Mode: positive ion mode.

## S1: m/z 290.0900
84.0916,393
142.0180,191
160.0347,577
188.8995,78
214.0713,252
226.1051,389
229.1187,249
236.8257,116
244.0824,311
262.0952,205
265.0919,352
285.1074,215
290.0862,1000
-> Neutral losses: CO to 262.0952, CH2O2 to 244.0824. No confident formula. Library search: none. Observed at 59 s.

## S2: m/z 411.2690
102.0532,32
170.1136,30
188.1293,164 (C9H18NO3+)
206.1378,1000 (C9H20NO4+)
207.1428,111
228.1164,44
-> Likely Dexpanthenol, CC(C)(CO)C(O)C(=O)NCCCO (C9H19NO4, [2M+H]+). Another ion of the same compound would help confirm this. Observed at 59 s.

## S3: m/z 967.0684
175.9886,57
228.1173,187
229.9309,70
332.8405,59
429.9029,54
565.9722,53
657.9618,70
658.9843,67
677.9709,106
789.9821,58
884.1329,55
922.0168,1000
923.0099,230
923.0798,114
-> Neutral losses: CO2 to 923.0798, C2H7N to 922.0168. No confident formula. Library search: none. Observed at 64 s.

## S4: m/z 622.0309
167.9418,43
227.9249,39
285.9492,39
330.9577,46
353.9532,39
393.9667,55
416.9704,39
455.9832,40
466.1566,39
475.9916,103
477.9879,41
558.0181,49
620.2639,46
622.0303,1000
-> Neutral losses: CH2O2 + H2O to 558.0181. No confident formula. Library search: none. Observed at 115 s.

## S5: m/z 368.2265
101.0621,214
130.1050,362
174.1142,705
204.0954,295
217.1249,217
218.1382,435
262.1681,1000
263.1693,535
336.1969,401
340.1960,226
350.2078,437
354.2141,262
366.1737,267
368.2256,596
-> Ion formula C16H34NO8+; adduct and structure open. Another ion of the same compound would help confirm this. Much of the strong signal is not assigned to this ion. Observed at 135 s.

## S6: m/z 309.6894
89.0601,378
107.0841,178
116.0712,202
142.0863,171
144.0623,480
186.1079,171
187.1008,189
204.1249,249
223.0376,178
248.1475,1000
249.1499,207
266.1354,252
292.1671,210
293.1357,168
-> Fragments with one fitting formula: 89.0601 C4H9O2+. No confident formula. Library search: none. Observed at 173 s.

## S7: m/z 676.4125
177.1025,223
262.1636,503 (C12H24NO5+)
350.2185,1000 (C16H32NO7+)
351.2244,264
390.1299,223
394.2458,699 (C18H36NO8+)
395.2464,425
438.2725,711 (C20H40NO9+)
622.2031,272
635.3856,268 (C28H59O15+ (loss of C2H3N))
662.4034,393
673.3526,362
674.3428,247
676.4081,824 (C30H62NO15+ (precursor))
-> Tentative composition C30H62NO15+. Another ion of the same compound would help confirm this. Observed at 180 s.

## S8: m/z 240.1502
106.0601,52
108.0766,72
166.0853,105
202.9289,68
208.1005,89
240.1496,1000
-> Tentative composition C15H18N3+. Observed at 183 s.

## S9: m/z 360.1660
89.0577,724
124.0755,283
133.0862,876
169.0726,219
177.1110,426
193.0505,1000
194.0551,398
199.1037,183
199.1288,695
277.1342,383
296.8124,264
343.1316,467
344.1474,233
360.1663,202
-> Fragments with one fitting formula: 89.0577 C4H9O2+. No confident formula. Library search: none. Observed at 189 s.

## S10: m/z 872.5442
89.0593,164 (C4H9O2+)
133.0866,218 (C6H13O3+)
177.1138,283
255.0690,102 (C8H15O9+)
265.1666,96
336.8321,101
401.2053,114
489.2283,110
496.9578,109
624.3596,95
855.5107,170 (C38H79O20+ (loss of NH3))
861.2735,100
870.7468,111
872.5399,1000 (C38H82NO20+ (precursor))
-> Tentative composition C38H82NO20+. Observed at 199 s.

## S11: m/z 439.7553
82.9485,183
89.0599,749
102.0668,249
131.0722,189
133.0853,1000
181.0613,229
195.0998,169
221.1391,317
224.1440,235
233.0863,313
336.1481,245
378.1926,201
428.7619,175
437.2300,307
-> Fragments with one fitting formula: 89.0599 C4H9O2+. No confident formula. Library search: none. Observed at 199 s.

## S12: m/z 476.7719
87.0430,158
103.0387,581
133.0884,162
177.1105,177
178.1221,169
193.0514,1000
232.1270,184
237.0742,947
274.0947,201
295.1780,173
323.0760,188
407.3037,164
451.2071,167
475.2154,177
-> Fragments with one fitting formula: 87.0430 C4H7O2+. No confident formula. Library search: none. Observed at 205 s.

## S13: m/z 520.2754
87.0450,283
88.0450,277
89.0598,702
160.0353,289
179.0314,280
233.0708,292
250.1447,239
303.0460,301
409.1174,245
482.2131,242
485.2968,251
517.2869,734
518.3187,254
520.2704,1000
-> Fragments with one fitting formula: 89.0598 C4H9O2+, 87.0450 C4H7O2+. No confident formula. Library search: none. Observed at 205 s.

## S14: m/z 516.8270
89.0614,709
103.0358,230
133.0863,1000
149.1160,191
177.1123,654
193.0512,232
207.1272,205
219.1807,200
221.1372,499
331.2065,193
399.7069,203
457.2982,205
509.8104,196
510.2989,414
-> Fragments with one fitting formula: 149.1160 C7H17O3+, 89.0614 C4H9O2+. No confident formula. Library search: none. Observed at 207 s.

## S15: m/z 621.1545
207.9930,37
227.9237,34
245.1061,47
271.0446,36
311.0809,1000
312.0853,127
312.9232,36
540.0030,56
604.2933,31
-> [2M+H]+ of C12H14N4O4S; a weak lead is Sulfadimethoxine, COc1cc(NS(=O)(=O)c2ccc(N)cc2)nc(OC)n1 or something close to it. Another ion of the same compound would help confirm this. Observed at 209 s.

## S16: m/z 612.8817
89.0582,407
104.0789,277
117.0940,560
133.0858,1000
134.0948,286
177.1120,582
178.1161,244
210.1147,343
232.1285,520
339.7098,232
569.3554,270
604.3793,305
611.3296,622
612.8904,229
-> Fragments with one fitting formula: 89.0582 C4H9O2+. No confident formula. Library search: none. Observed at 217 s.

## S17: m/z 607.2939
89.0589,349 (C4H9O2+)
133.0851,1000 (C6H13O3+)
134.0880,166
151.0679,143
177.1153,273
193.0485,207 (C10H9O4+)
193.0750,160
197.0723,147
221.1381,291 (C10H21O5+)
310.1977,205
441.2740,175 (C20H41O10+)
534.8730,194
604.8746,168
605.4955,145
-> Ion C28H47O14+, likely [M+H]+ of C28H46O14; structure open. Class: Benzene and substituted derivatives. This scan alone may not settle the call. Observed at 217 s.
Chance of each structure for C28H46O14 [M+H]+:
  30% O=C(OCCOCCOCCOCCOCCO)c1ccc(C(=O)OCCOCCOCCOCCOCCO)cc1
  3% O=C(OCCOCCOCCOCCOCCO)c1ccccc1C(=O)OCCOCCOCCOCCOCCO (in silico)
  67% other

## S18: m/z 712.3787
133.0855,77 (C6H13O3+)
193.0485,463 (C10H9O4+)
194.0513,82
237.0757,153 (C12H13O5+)
309.1945,43
325.1330,44
361.1637,52 (C20H25O6+)
369.1566,51
641.1603,62
677.3425,43 (C32H53O15+ (loss of H2O + NH3))
695.3545,104 (C32H55O16+ (loss of NH3))
696.3713,87
710.4644,43
712.3773,1000 (C32H58NO16+ (precursor))
-> Tentative composition C32H58NO16+. This scan alone may not settle the call. Observed at 222 s.

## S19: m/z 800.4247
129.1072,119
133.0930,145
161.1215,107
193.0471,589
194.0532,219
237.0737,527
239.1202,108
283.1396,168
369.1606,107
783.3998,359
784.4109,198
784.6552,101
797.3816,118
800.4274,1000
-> Neutral losses: NH3 to 783.3998. No confident formula. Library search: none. Observed at 226 s.

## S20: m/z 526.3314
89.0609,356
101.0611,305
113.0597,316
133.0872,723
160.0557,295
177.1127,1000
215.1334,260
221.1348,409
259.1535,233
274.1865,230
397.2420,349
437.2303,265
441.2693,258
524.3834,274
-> Fragments with one fitting formula: 101.0611 C5H9O2+, 89.0609 C4H9O2+. No confident formula. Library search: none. Observed at 230 s.

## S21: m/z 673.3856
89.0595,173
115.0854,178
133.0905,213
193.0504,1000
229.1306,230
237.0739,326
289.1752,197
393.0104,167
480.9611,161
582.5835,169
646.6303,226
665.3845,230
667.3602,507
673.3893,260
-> Fragments with one fitting formula: 115.0854 C5H11N2O+, 89.0595 C4H9O2+. No confident formula. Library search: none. Observed at 247 s.

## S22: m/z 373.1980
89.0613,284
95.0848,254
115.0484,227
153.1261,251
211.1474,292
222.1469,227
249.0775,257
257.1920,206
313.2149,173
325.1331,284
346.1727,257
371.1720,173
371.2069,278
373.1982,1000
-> Tentative composition C22H29O5+. This scan alone may not settle the call. Observed at 253 s.

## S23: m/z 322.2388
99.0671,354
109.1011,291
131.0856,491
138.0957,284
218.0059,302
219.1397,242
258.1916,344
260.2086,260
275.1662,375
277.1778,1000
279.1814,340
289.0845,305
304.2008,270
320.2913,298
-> Candidate ion formulas, none certain: C19H32NO3+ (score 0.49, explains 44%). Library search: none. Observed at 258 s.

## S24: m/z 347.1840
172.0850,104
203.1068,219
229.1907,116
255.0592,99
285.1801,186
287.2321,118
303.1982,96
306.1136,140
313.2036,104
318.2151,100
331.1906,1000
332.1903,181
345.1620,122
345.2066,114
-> Tentative composition C20H27O5+. Observed at 262 s.

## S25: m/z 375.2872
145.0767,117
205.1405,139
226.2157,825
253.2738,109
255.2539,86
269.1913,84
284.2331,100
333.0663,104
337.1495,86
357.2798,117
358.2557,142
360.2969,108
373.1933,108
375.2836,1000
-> Candidate ion formulas, none certain: C19H39N2O5+ (score 0.16, explains 46%). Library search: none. Observed at 267 s.

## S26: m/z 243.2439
113.9620,111
193.1190,138
195.0412,62
203.9062,90
213.1347,155
217.1258,142
226.2146,1000 (C14H28NO+ (loss of NH3))
227.2181,250
243.2429,585 (C14H31N2O+ (precursor))
-> Tentative composition C14H31N2O+. Observed at 271 s.
Chance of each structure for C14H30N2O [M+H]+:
  26% N-(2-aminoethyl)dodecanamide, CCCCCCCCCCCC(=O)NCCN
  9% 4-amino-N-decylbutanamide, CCCCCCCCCCNC(=O)CCCN
  65% other

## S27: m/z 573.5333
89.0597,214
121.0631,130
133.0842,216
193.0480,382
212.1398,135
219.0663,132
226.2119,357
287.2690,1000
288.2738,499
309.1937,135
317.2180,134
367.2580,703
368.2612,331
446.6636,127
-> Tentative composition C32H69N4O4+. Another ion of the same compound would help confirm this. Observed at 271 s.

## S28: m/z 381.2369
100.9999,78
159.1347,114
229.0951,79
291.2101,144
309.2505,1000
310.2507,187
317.2069,108
318.2098,90
319.2382,487 (C17H32N2NaO2+ (loss of CH2O3))
320.2498,107
337.2463,903 (C17H34N2NaO3+ (loss of CO2))
338.2474,178
379.2080,103
381.2386,417 (C18H34N2NaO5+ (precursor))
-> Ion C18H34N2NaO5+, likely [M+Na]+ of C18H34N2O5; structure open. Class: Carboxylic acids and derivatives. Another ion of the same compound would help confirm this. Observed at 282 s.

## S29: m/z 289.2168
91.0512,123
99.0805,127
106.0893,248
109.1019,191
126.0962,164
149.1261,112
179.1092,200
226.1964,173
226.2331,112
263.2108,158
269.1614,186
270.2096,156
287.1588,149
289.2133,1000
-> Tentative composition C19H29O2+. Possibly formed in the source. Observed at 288 s.

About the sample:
Species: Homo sapiens
Mass spectrometer: maXis
Preparation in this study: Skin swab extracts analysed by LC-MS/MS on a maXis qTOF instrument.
Sample: material: skin swab extract
Dataset: skin swabs
Tags: skin swabs, lesions
MassIVE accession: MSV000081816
